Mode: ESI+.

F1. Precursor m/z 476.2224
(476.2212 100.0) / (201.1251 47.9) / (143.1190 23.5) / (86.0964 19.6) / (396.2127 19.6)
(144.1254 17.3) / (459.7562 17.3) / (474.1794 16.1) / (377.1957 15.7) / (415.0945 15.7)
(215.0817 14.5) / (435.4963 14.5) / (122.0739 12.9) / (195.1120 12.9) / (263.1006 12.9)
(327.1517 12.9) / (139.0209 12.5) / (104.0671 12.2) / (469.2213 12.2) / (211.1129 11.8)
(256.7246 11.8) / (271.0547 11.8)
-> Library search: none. No confident formula. Fragments with one fitting formula: 143.1190 C7H15N2O+, 86.0964 C5H12N+. Often a marker: 86.0964 (leucine or isoleucine immonium); isomers are possible. Retention 2.3 min.

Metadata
Sample origin: Mus musculus
MS platform: Bruker impact HD (Q-TOF)
Preparation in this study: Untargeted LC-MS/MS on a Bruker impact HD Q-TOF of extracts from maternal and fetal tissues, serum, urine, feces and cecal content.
Time: embryonic day 17.5
Material: maternal brain
Study: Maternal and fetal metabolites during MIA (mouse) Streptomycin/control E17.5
